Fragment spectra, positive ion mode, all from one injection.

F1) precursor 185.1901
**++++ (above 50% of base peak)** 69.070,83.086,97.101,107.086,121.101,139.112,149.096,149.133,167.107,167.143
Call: C12H25O+; most likely C12H24O as [M+H]+. No structure assigned. Some main peaks are unassigned, so the spectrum may be mixed. It comes off at 12.1 min.

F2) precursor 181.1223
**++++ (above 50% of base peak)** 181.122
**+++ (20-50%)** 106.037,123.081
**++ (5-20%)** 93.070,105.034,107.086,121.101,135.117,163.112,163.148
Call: C11H17O2+; most likely C11H16O2 as [M+H]+. No structure assigned. It comes off at 12.1 min.
Peak assignments: 181.122 precursor; 163.112 C11H15O+; 135.117 C10H15+; 123.081 C8H11O+; 121.101 C9H13+; 107.086 C8H11+; 93.070 C7H9+

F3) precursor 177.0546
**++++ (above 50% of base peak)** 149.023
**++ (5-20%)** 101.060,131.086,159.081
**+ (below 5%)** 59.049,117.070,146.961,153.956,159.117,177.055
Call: Tentatively Monoethyl phthalate, CCOC(=O)c1ccccc1C(=O)O or a related isomer (C10H10O4, [M+H-H2O]+). It comes off at 12.1 min.
Candidates for C10H10O4 [M+H-H2O]+, with the chance of each: Monoethyl phthalate, CCOC(=O)c1ccccc1C(=O)O: 27%; none of these: 73%
Peak assignments: 177.055 precursor; 149.023 C8H5O3+

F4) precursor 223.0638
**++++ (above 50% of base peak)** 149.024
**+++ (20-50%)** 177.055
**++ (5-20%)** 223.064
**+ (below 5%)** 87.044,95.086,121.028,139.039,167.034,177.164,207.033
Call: Likely calcium adduct ion: CaC10H15O3+. It comes off at 12.1 min.

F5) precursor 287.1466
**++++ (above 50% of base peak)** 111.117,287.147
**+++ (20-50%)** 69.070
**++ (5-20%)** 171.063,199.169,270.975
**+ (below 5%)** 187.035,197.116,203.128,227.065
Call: Fragments with one fitting formula: 111.117 C8H15+, 69.070 C5H9+. Formula: undetermined. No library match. It comes off at 12.1 min.

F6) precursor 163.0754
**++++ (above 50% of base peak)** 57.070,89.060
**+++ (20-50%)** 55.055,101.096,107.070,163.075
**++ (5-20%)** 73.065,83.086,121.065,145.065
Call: The ion is C10H11O2+. It comes off at 12.1 min.

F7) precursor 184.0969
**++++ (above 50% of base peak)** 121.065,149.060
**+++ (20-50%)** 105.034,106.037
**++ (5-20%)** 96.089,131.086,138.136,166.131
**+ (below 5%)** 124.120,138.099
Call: C9H14NO3+; most likely C9H10O3 as [M+NH4]+. No structure assigned. It comes off at 12.2 min.
Peak assignments: 149.060 C9H9O2+; 121.065 C8H9O+; 105.034 C7H5O+

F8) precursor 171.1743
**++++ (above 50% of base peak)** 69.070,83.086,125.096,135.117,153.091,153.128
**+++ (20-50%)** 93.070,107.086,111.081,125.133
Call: C11H23O+; most likely C11H22O as [M+H]+. No structure assigned. Some main peaks are unassigned, so the spectrum may be mixed. It comes off at 12.2 min.

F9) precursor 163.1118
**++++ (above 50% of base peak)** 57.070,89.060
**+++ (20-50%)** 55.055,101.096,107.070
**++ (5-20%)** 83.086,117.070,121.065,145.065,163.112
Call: The ion is C11H15O+. It comes off at 12.2 min.

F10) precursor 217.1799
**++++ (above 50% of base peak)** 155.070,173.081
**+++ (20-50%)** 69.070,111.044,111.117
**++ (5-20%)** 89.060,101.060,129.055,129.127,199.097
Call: C12H25O3+; most likely C12H24O3 as [M+H]+. No structure assigned. It comes off at 12.2 min.

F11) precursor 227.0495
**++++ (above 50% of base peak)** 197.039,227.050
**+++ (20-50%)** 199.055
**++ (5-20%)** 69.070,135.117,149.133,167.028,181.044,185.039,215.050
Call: Precursor loses CO to 199.055, CH2O to 197.039, C2H2O to 185.039, CH2O2 to 181.044. Fragments with one fitting formula: 69.070 C5H9+. Formula: undetermined. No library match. It comes off at 12.2 min.

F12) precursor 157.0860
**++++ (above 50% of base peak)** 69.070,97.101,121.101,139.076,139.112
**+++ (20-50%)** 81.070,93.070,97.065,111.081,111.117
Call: C8H13O3+; most likely C8H12O3 as [M+H]+. No structure assigned. It comes off at 12.2 min.
Peak assignments: 139.076 C8H11O2+; 111.081 C7H11O+; 97.065 C6H9O+; 93.070 C7H9+; 81.070 C6H9+; 69.070 C5H9+

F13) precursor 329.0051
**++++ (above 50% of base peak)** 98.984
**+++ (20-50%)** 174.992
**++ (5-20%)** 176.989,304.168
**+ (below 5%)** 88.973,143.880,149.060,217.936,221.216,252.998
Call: Formula candidates: C12H10O9P+ (score 0.31, explains 53%). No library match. It comes off at 12.2 min.

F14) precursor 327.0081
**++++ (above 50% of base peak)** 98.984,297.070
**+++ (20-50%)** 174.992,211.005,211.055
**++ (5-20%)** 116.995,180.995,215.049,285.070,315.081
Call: Best ion formula, uncertain: C9H19Cl3O4P+. It comes off at 12.2 min.

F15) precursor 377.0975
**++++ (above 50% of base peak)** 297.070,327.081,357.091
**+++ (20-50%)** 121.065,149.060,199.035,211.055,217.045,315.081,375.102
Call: Likely calcium adduct ion: CaC17H23NO4S+. It comes off at 12.3 min.

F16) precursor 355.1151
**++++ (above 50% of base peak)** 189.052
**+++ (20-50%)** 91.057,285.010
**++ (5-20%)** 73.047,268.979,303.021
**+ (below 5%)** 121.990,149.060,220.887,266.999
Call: Likely siloxane background ion. It comes off at 12.3 min.

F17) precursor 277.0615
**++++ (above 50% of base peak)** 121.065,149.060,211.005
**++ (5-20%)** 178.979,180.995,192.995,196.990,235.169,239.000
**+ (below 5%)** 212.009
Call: Likely calcium adduct ion: CaC12H15NO4+. It comes off at 12.3 min.

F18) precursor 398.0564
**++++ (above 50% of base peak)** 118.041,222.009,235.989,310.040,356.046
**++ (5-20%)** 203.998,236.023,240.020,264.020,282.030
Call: Precursor loses C2H2O to 356.046. Formula: undetermined. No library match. It comes off at 12.3 min.

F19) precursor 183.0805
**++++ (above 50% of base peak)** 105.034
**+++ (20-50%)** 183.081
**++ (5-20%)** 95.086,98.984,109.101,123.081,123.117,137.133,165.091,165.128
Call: Tentatively Benzophenone, O=C(c1ccccc1)c1ccccc1 or a related isomer (C13H10O, [M+H]+). It comes off at 12.3 min.
Candidates for C13H10O [M+H]+, with the chance of each: Benzophenone, O=C(c1ccccc1)c1ccccc1: 43%; none of these: 57%
Peak assignments: 183.081 precursor; 105.034 C7H5O+

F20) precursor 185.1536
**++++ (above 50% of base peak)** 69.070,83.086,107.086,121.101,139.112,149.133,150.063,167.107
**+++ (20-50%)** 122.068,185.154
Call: The ion is C11H21O2+. It comes off at 12.3 min.
Peak assignments: 185.154 precursor; 149.133 C11H17+; 139.112 C9H15O+; 121.101 C9H13+; 107.086 C8H11+; 83.086 C6H11+; 69.070 C5H9+

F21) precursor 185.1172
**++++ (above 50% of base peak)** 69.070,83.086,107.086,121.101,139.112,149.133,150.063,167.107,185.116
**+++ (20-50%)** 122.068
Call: Precursor loses H2O to 167.107, CH2O2 to 139.112, CH2O2 + H2O to 121.101. Fragments with one fitting formula: 167.107 C10H15O2+, 139.112 C9H15O+, 121.101 C9H13+, 107.086 C8H11+, 83.086 C6H11+, 69.070 C5H9+. Formula: undetermined. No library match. It comes off at 12.3 min.

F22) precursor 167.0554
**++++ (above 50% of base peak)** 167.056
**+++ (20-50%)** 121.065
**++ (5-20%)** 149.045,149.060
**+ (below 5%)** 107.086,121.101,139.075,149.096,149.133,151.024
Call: Likely siloxane background ion. It comes off at 12.3 min.

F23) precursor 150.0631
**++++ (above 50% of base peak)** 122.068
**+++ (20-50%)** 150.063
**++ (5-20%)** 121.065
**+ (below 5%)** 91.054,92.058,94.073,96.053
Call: Precursor loses CO to 122.068. Formula: undetermined. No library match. It comes off at 12.3 min.

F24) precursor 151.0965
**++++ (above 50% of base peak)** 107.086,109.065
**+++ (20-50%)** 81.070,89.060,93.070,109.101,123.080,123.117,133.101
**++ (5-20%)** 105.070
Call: C6H15O4+; most likely C6H14O4 as [M+H]+. No structure assigned. Some main peaks are unassigned, so the spectrum may be mixed. It comes off at 12.4 min.

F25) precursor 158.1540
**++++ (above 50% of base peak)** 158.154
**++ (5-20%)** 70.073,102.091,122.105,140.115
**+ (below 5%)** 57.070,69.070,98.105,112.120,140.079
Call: C9H20NO+; most likely C9H19NO as [M+H]+. No structure assigned. It comes off at 12.4 min.

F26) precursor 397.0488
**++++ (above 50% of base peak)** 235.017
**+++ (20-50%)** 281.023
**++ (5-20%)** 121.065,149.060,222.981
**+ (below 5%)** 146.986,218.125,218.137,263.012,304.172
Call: Formula candidates: C19H13N2O6S+ (score 0.66, explains 73%). The first would be C19H12N2O6S as [M+H]+. Assuming C19H13N2O6S+: fragment formulas: 281.023 C11H9N2O5S+, 146.986 C3H3N2O3S+. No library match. It comes off at 12.4 min.

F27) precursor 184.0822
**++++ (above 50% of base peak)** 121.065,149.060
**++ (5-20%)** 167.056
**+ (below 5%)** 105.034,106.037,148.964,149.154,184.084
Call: Likely siloxane background ion. A better scan would help confirm this. It comes off at 12.4 min.

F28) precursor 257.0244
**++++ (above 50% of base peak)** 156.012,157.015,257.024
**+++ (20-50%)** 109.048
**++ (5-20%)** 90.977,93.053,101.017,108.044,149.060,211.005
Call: Fragments with one fitting formula: 108.044 C6H6NO+. Formula: undetermined. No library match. It comes off at 12.4 min.

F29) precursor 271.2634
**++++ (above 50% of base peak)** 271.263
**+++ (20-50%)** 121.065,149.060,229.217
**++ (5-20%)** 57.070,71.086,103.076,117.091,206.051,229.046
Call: C17H35O2+; most likely C17H34O2 as [M+H]+. No structure assigned. It comes off at 12.4 min.

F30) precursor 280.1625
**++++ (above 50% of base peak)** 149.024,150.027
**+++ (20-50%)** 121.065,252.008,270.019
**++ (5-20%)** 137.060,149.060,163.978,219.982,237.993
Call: The ion is C16H23O4+. What was isolated is the M+1 isotope of that ion. It comes off at 12.4 min.

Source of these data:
Instrument: Q Exactive HF
Preparation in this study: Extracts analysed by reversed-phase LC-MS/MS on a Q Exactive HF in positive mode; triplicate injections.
Run type: pooled QC
Method: positive mode LC-MS/MS, Q Exactive HF
Dataset: DOM Interlab-LCMS 2021 - Lab24
Accession: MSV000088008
